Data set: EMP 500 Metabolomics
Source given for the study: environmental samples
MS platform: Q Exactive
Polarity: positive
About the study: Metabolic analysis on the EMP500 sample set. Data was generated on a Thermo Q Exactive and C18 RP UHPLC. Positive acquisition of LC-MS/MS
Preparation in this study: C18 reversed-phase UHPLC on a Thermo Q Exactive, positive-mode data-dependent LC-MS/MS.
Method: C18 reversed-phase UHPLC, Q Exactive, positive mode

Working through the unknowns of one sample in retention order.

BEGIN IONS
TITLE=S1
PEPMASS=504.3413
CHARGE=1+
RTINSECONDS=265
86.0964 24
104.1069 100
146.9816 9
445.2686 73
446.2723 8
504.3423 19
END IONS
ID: A weak lead: LPC O-16:0, C24H52NO6P, [M+Na]+.
Assigned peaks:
- m/z 86.0964 C5H12N+
- m/z 104.1069 C5H14NO+
- m/z 146.9816 C2H5NaO4P+
- m/z 445.2686 C21H43NaO6P+ loss of C3H9N
- m/z 504.3423 C24H52NNaO6P+ (precursor)

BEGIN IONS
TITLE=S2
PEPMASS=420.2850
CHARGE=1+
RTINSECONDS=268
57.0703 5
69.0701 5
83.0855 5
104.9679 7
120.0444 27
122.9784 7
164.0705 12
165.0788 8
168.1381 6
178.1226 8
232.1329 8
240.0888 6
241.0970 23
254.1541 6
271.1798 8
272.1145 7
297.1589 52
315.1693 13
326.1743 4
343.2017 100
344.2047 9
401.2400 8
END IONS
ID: Low-mass fragments fit 168.1381 C10H18NO+, 69.0701 C5H9+. No formula scored well. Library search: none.

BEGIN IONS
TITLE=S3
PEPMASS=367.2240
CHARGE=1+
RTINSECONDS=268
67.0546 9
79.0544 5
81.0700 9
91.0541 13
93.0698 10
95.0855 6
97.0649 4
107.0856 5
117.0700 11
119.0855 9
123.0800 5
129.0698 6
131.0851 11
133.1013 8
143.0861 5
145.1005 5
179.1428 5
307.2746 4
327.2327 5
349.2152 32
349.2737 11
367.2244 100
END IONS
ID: Ion formula probably C22H32NaO3+.
Assigned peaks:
- m/z 67.0546 C5H7+
- m/z 79.0544 C6H7+
- m/z 81.0700 C6H9+
- m/z 91.0541 C7H7+
- m/z 93.0698 C7H9+
- m/z 95.0855 C7H11+
- m/z 97.0649 C6H9O+
- m/z 107.0856 C8H11+
- m/z 117.0700 C9H9+
- m/z 119.0855 C9H11+
- m/z 123.0800 C8H11O+
- m/z 129.0698 C10H9+
- m/z 131.0851 C10H11+
- m/z 133.1013 C10H13+
- m/z 143.0861 C11H11+
- m/z 145.1005 C11H13+
- m/z 179.1428 C12H19O+
- m/z 327.2327 C22H31O2+ loss of HNaO
- m/z 349.2152 C22H30NaO2+ loss of H2O
- m/z 367.2244 C22H32NaO3+ (precursor)

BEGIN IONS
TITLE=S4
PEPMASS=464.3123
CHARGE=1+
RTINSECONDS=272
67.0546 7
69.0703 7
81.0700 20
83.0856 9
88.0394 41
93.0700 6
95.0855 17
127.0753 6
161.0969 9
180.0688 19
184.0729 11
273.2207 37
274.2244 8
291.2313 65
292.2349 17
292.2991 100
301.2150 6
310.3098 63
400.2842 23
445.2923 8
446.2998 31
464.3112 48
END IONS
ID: A weak lead: LPE O-18:2, C23H46NO6P, [M+H]+.
Assigned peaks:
- m/z 67.0546 C5H7+
- m/z 69.0703 C5H9+
- m/z 81.0700 C6H9+
- m/z 83.0856 C6H11+
- m/z 88.0394 C3H6NO2+
- m/z 93.0700 C7H9+
- m/z 95.0855 C7H11+
- m/z 127.0753 C7H11O2+
- m/z 161.0969 C11H13O+
- m/z 184.0729 C5H15NO4P+
- m/z 292.2991 C20H38N+
- m/z 301.2150 C20H29O2+
- m/z 310.3098 C20H40NO+
- m/z 464.3112 C23H47NO6P+ (precursor)

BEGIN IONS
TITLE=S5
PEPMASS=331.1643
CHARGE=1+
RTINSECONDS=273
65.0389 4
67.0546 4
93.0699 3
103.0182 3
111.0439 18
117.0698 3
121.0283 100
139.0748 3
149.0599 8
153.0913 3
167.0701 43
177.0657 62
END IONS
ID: Ion formula probably C18H23N2O4+.
Assigned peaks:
- m/z 111.0439 C6H7O2+
- m/z 121.0283 C7H5O2+
- m/z 149.0599 C9H9O2+
- m/z 167.0701 C9H11O3+
- m/z 177.0657 C9H9N2O2+

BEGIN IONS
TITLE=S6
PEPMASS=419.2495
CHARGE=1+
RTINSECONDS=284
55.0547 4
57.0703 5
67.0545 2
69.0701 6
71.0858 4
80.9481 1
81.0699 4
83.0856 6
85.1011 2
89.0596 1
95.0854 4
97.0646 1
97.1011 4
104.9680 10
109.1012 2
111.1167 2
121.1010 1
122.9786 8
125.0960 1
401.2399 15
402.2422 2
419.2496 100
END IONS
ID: Precursor loses H2O to 401.2399. Low-mass fragments fit 121.1010 C9H13+, 111.1167 C8H15+, 109.1012 C8H13+, 97.1011 C7H13+, 95.0854 C7H11+, 89.0596 C4H9O2+, 85.1011 C6H13+, 83.0856 C6H11+, 81.0699 C6H9+, 71.0858 C5H11+, 69.0701 C5H9+, 67.0545 C5H7+, 57.0703 C4H9+, 55.0547 C4H7+. No formula scored well. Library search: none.

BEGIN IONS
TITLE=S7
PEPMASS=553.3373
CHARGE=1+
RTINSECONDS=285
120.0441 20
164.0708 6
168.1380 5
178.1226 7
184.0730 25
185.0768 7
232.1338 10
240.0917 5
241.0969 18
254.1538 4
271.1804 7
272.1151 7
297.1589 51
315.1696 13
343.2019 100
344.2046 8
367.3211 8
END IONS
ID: Ion formula probably C31H45N4O5+.
Assigned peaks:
- m/z 120.0441 C7H6NO+
- m/z 164.0708 C9H10NO2+
- m/z 168.1380 C10H18NO+
- m/z 178.1226 C11H16NO+
- m/z 184.0730 C9H12O4+•
- m/z 232.1338 C14H18NO2+
- m/z 241.0969 C14H13N2O2+
- m/z 271.1804 C17H23N2O+
- m/z 297.1589 C18H21N2O2+
- m/z 315.1696 C18H23N2O3+
- m/z 343.2019 C20H27N2O3+

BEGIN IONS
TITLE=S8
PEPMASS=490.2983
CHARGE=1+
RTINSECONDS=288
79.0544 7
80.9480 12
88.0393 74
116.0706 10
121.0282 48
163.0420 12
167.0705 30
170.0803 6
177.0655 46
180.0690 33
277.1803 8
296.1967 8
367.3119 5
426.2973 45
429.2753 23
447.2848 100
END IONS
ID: Low-mass fragments fit 167.0705 C9H11O3+, 116.0706 C5H10NO2+, 88.0393 C3H6NO2+, 79.0544 C6H7+. No formula scored well. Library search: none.

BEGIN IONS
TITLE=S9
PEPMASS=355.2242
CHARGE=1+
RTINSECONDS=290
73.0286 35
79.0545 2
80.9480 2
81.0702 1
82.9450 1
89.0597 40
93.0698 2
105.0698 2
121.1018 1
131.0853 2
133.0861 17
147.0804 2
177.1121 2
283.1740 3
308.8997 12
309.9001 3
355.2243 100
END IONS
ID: Ion formula probably C21H32NaO3+. This scan alone may not settle the call.
Assigned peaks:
- m/z 73.0286 C3H5O2+
- m/z 79.0545 C6H7+
- m/z 93.0698 C7H9+
- m/z 105.0698 C8H9+
- m/z 131.0853 C10H11+
- m/z 147.0804 C10H11O+
- m/z 355.2243 C21H32NaO3+ (precursor)
Ranked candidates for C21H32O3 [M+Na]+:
- 17alpha-hydroxypregnenolone, CC(=O)C1(O)CCC2C3CC=C4CC(O)CCC4(C)C3CCC21C 0.18
- Alfaxalone, CC(=O)C1CCC2C3CCC4CC(O)CCC4(C)C3C(=O)CC12C 0.05
- 21-Hydroxypregnenolone, CC12CCC(O)CC1=CCC1C2CCC2(C)C(C(=O)CO)CCC12 0.03
- none of these 0.74

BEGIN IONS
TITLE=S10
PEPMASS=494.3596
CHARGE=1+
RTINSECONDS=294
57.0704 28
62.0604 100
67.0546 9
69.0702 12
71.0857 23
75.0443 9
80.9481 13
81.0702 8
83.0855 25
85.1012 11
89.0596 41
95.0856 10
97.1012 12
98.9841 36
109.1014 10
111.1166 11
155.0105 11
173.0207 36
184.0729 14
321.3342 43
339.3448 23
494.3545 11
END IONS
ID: A weak lead: LPE O-20:1, C25H52NO6P, [M+H]+.
Assigned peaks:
- m/z 57.0704 C4H9+
- m/z 62.0604 C2H8NO+
- m/z 67.0546 C5H7+
- m/z 69.0702 C5H9+
- m/z 71.0857 C5H11+
- m/z 75.0443 C3H7O2+
- m/z 81.0702 C6H9+
- m/z 83.0855 C6H11+
- m/z 85.1012 C6H13+
- m/z 95.0856 C7H11+
- m/z 97.1012 C7H13+
- m/z 98.9841 H4O4P+
- m/z 109.1014 C8H13+
- m/z 111.1166 C8H15+
- m/z 155.0105 C3H8O5P+
- m/z 173.0207 C3H10O6P+
- m/z 184.0729 C5H15NO4P+
- m/z 494.3545 C25H53NO6P+ (precursor)

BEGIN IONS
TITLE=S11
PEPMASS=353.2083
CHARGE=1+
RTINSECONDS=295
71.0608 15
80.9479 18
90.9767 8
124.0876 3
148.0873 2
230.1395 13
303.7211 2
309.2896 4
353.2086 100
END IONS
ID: Ion formula probably C21H30NaO3+. This scan alone may not settle the call.

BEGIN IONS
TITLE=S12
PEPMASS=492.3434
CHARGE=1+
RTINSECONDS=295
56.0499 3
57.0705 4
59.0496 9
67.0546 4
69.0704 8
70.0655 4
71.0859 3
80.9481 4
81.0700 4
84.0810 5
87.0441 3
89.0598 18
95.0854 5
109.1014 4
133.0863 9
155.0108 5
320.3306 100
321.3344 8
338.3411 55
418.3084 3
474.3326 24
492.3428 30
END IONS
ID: Probably LPE O-20:2, C25H50NO6P, as [M+H]+.
Assigned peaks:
- m/z 59.0496 C3H7O+
- m/z 67.0546 C5H7+
- m/z 69.0704 C5H9+
- m/z 81.0700 C6H9+
- m/z 84.0810 C5H10N+
- m/z 95.0854 C7H11+
- m/z 109.1014 C8H13+
- m/z 155.0108 C3H8O5P+
- m/z 320.3306 C22H42N+
- m/z 338.3411 C22H44NO+
- m/z 474.3326 C25H49NO5P+ loss of H2O
- m/z 492.3428 C25H51NO6P+ (precursor)

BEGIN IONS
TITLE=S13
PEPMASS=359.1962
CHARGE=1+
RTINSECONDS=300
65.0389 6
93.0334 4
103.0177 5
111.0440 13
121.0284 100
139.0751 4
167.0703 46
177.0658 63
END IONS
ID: Likely formula C20H26N2O4 ([M+H]+, ion C20H27N2O4+).
Assigned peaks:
- m/z 65.0389 C5H5+
- m/z 111.0440 C6H7O2+
- m/z 121.0284 C7H5O2+
- m/z 167.0703 C9H11O3+
- m/z 177.0658 C9H9N2O2+

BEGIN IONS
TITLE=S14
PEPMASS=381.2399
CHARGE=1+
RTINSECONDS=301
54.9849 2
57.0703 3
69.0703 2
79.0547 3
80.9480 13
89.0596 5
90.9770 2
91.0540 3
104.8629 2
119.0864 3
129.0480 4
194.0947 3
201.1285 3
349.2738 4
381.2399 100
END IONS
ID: The ion is C23H34NaO3+. Another ion of the same compound would help confirm this.

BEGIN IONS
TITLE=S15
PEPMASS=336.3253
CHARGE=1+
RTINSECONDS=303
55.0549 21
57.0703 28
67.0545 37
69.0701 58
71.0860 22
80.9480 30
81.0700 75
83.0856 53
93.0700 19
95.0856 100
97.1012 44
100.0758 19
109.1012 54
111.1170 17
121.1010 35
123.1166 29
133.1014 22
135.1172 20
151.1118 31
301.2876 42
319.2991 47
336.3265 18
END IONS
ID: A weak lead: FA 22:2 amide, C22H41NO, [M+H]+.
Assigned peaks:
- m/z 55.0549 C4H7+
- m/z 57.0703 C4H9+
- m/z 67.0545 C5H7+
- m/z 69.0701 C5H9+
- m/z 71.0860 C5H11+
- m/z 81.0700 C6H9+
- m/z 83.0856 C6H11+
- m/z 93.0700 C7H9+
- m/z 95.0856 C7H11+
- m/z 97.1012 C7H13+
- m/z 100.0758 C5H10NO+
- m/z 109.1012 C8H13+
- m/z 111.1170 C8H15+
- m/z 121.1010 C9H13+
- m/z 123.1166 C9H15+
- m/z 133.1014 C10H13+
- m/z 135.1172 C10H15+
- m/z 151.1118 C10H15O+
- m/z 301.2876 C22H37+ loss of H2O + NH3
- m/z 319.2991 C22H39O+ loss of NH3
- m/z 336.3265 C22H42NO+ (precursor)

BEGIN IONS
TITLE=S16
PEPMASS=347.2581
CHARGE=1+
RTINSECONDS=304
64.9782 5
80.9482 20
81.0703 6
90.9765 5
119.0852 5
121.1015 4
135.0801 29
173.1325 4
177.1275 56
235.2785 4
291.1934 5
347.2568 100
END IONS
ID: Ion formula probably C22H35O3+. Another ion of the same compound would help confirm this.
Assigned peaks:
- m/z 81.0703 C6H9+
- m/z 119.0852 C9H11+
- m/z 121.1015 C9H13+
- m/z 135.0801 C9H11O+
- m/z 173.1325 C13H17+
- m/z 177.1275 C12H17O+
- m/z 347.2568 C22H35O3+ (precursor)

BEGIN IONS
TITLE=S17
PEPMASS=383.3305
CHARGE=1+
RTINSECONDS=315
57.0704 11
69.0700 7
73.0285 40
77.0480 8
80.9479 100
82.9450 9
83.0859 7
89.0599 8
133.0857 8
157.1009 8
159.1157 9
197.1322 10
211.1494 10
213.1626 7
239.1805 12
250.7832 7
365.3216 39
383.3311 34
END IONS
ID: The ion is C27H43O+. This scan alone may not settle the call. Much of the strong signal is not assigned to this ion.

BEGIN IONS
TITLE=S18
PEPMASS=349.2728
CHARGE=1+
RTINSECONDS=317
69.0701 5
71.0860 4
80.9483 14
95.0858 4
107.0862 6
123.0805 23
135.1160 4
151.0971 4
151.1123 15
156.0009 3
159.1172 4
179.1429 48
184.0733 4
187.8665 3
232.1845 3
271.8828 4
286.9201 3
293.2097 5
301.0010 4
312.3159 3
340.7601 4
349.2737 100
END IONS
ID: Ion formula probably C22H37O3+.
Assigned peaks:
- m/z 69.0701 C5H9+
- m/z 71.0860 C5H11+
- m/z 95.0858 C7H11+
- m/z 107.0862 C8H11+
- m/z 123.0805 C8H11O+
- m/z 135.1160 C10H15+
- m/z 151.1123 C10H15O+
- m/z 159.1172 C12H15+
- m/z 179.1429 C12H19O+
- m/z 293.2097 C18H29O3+ loss of C4H8
- m/z 349.2737 C22H37O3+ (precursor)
Ranked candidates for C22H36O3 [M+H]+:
- 12,15-Epoxy-13,14-dimethyleicosa-10,12,14-trienoic acid, CCCCCc1oc(C=CCCCCCCCCC(=O)O)c(C)c1C 0.10
- 13-(5-pentylfuran-2-yl)tridec-8-enoic acid, CCCCCc1ccc(CCCCC=CCCCCCCC(=O)O)o1 0.04
- none of these 0.86

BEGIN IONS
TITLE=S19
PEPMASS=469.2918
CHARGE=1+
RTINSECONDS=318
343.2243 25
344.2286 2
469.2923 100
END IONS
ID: Ion formula probably C27H42NaO5+.
Assigned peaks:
- m/z 343.2243 C20H32NaO3+
- m/z 469.2923 C27H42NaO5+ (precursor)

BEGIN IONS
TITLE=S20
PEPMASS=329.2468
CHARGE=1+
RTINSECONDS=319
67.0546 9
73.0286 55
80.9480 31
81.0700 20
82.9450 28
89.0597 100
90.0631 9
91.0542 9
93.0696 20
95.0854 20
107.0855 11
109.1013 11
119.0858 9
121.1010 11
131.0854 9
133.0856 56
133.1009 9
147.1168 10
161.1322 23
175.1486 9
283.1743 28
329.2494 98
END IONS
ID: Low-mass fragments fit 161.1322 C12H17+, 147.1168 C11H15+, 133.1009 C10H13+, 131.0854 C10H11+, 121.1010 C9H13+, 119.0858 C9H11+, 109.1013 C8H13+, 107.0855 C8H11+, 95.0854 C7H11+, 93.0696 C7H9+, 91.0542 C7H7+, 89.0597 C4H9O2+, 81.0700 C6H9+, 73.0286 C3H5O2+, 67.0546 C5H7+. Commonly read as 89.0597 (polyethylene glycol unit), though other structures fit. No formula scored well. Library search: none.

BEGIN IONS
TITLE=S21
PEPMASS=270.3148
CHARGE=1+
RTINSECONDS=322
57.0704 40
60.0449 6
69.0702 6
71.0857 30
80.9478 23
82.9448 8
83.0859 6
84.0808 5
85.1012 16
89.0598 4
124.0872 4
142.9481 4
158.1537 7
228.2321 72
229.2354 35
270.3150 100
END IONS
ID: The ion is C18H40N+.

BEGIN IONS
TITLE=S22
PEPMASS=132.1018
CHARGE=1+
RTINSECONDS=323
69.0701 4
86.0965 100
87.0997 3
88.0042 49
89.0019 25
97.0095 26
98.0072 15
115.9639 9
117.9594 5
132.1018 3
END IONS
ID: Likely formula C6H13NO2 ([M+H]+, ion C6H14NO2+). Much of the strong signal is not assigned to this ion.
